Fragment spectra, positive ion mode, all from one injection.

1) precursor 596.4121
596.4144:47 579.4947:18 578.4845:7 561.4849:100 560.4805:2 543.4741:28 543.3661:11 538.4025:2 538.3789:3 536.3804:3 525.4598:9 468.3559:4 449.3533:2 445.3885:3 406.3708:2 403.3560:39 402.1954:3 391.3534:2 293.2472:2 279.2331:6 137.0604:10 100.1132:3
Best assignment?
Ion formula probably C33H58NO8+. Much of the strong signal is not assigned to this ion. RT = 175 s

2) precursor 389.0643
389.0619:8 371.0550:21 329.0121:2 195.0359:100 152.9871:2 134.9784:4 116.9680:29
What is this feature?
Possibly a dimer of the ion at 195.0359. Neutral losses: H2O to 371.0550. No confident formula. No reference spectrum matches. RT = 179 s

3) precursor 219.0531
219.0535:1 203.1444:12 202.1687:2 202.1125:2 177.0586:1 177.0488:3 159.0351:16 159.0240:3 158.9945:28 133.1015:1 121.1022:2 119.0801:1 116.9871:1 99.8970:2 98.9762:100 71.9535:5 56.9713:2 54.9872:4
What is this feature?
Reads as metal adduct ion. RT = 181 s

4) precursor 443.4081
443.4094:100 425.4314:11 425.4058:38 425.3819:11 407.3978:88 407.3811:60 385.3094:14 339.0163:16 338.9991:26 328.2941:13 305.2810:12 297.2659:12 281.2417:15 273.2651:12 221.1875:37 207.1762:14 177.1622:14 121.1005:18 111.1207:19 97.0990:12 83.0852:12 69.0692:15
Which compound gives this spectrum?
Composition C27H55O4+; not identified further. A better scan would help confirm this. RT = 182 s

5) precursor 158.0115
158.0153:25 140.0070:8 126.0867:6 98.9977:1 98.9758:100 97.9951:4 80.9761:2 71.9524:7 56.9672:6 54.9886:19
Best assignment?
Reads as inorganic or metal-containing ion. RT = 181 s

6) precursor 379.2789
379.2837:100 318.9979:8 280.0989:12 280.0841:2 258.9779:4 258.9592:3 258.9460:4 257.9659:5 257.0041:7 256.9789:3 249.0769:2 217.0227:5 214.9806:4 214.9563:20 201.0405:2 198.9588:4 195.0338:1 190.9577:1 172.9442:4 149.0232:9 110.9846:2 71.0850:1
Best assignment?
Ion formula probably C21H40NaO4+. This ion alone may not settle the call. RT = 182 s

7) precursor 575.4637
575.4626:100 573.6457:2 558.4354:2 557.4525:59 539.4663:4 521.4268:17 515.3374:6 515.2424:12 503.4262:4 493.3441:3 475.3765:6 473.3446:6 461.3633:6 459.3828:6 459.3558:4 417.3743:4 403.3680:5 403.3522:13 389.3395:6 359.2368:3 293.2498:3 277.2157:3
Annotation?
Ranked ion formulas (unconfirmed): C31H63N2O7+ 0.41. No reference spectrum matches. RT = 163 s

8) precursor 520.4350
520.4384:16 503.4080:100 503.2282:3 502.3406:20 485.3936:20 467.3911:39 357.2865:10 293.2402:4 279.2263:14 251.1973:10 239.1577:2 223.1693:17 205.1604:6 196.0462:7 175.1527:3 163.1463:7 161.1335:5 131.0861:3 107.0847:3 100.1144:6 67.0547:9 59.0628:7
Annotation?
Ranked ion formulas (unconfirmed): C32H58NO4+ 0.87. Under C32H58NO4+: main product ions: 503.4080 C32H55O4+, 467.3911 C32H51O2+, 223.1693 C14H23O2+, 205.1604 C14H21O+, 161.1335 C12H17+, 67.0547 C5H7+. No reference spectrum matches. RT = 179 s

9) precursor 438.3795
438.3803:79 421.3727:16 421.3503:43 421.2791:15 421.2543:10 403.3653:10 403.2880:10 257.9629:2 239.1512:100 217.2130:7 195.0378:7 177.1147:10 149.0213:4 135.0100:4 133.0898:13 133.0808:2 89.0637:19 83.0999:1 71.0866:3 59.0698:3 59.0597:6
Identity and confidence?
Composition C23H52NO6+; not identified further. A better scan would help confirm this. RT = 182 s

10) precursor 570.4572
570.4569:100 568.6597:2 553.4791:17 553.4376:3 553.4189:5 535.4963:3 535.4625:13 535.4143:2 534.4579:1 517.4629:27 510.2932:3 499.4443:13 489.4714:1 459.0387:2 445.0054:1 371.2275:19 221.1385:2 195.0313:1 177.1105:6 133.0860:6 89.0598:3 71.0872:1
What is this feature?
Ion formula probably C29H64NO9+. This spectrum alone may not be enough to confirm it. RT = 174 s

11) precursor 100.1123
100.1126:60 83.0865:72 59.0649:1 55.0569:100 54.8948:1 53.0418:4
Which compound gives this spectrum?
Composition C6H14N+; not identified further. RT = 181 s

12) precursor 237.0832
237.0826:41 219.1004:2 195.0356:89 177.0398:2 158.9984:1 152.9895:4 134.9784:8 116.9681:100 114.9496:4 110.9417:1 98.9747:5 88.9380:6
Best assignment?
Likely calcium adduct ion: CaC8H21O3S+. RT = 178 s

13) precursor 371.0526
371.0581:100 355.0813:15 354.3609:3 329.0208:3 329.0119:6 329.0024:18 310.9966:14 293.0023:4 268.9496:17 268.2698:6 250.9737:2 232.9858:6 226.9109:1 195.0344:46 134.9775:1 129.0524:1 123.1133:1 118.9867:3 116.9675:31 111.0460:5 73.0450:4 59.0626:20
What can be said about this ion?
Ion formula probably C22H11O6+. Possibly formed in the source. Much of the strong signal is not assigned to this ion. RT = 182 s

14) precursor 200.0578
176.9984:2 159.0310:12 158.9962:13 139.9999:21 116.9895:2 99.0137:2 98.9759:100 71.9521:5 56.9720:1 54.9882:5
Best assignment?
Likely calcium adduct ion: CaC7H14NO3+. RT = 184 s

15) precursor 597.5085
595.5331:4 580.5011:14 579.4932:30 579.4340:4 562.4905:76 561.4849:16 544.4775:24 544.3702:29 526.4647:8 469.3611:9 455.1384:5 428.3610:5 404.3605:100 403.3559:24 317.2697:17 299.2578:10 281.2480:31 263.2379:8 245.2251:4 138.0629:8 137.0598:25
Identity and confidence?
Ion formula probably C36H69O6+. A better scan would help confirm this. RT = 173 s

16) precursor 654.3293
654.3289:19[C33H54NO8P2+ precursor] 637.3040:100[C33H51O8P2+ loss of NH3] 581.2429:42[C29H43O8P2+ loss of C4H11N] 525.1807:11[C25H35O8P2+ loss of C8H19N] 469.1188:2 393.0871:3 337.0258:3
What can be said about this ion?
Tentatively CC(C)(C)c1ccc(OP2(=O)OCC3(CO2)COP(=O)(Oc2ccc(C(C)(C)C)cc2C(C)(C)C)OC3)c(C(C)(C)C)c1 (C33H50O8P2, [M+NH4]+). RT = 170 s.
Possible structures for C33H50O8P2 [M+NH4]+ (probability): CC(C)(C)c1ccc(OP2(=O)OCC3(CO2)COP(=O)(Oc2ccc(C(C)(C)C)cc2C(C)(C)C)OC3)c(C(C)(C)C)c1, p=0.63; other, p=0.37

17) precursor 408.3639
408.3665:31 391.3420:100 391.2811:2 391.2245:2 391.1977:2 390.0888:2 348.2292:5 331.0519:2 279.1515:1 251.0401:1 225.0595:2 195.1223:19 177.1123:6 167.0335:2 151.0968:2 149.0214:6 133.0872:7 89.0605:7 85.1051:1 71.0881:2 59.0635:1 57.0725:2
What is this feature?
By mass alone: 133.0872 C6H13O3+, 89.0605 C4H9O2+. No confident formula. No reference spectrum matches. RT = 168 s

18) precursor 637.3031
637.3033:100[C33H51O8P2+ precursor] 635.2623:1 581.2413:73[C29H43O8P2+ loss of C4H8] 525.1785:24[C25H35O8P2+ loss of C8H16] 469.1168:5[C21H27O8P2+ loss of C12H24] 393.0858:8[C15H23O8P2+] 337.0228:8 239.0459:1
Identity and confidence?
Ion formula probably C33H51O8P2+. This ion alone may not settle the call. RT = 162 s

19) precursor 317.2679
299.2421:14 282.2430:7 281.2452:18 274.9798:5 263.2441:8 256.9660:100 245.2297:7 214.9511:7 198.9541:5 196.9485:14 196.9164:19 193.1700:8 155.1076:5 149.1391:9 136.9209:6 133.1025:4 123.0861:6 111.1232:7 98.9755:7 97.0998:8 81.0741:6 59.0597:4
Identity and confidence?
Ion formula probably C18H37O4+. Much of the strong signal is not assigned to this ion. RT = 176 s

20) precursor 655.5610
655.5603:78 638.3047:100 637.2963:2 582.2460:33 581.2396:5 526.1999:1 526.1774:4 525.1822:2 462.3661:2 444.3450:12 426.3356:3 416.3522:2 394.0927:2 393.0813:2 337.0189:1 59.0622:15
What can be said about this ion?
Ion formula probably C38H75N2O6+. This ion alone may not settle the call. Much of the strong signal is not assigned to this ion. RT = 180 s

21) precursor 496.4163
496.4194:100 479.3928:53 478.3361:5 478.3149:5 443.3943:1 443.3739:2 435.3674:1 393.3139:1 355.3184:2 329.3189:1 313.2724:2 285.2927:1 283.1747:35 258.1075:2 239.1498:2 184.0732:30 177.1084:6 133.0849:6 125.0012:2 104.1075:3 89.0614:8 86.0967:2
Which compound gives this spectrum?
Neutral losses: NH3 to 479.3928. By mass alone: 104.1075 C5H14NO+. No confident formula. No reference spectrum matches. RT = 161 s

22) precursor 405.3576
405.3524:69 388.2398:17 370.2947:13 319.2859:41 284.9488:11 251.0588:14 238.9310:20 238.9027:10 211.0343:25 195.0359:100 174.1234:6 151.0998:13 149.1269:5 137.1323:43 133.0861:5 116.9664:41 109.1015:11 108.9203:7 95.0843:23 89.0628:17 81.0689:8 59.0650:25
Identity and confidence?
By mass alone: 174.1234 C7H16N3O2+, 137.1323 C10H17+, 109.1015 C8H13+. No confident formula. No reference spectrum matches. RT = 173 s

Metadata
Sample origin: Homo sapiens
Clinical group: healthy control
Method: positive mode QTOF
Material: fasted plasma
Dataset: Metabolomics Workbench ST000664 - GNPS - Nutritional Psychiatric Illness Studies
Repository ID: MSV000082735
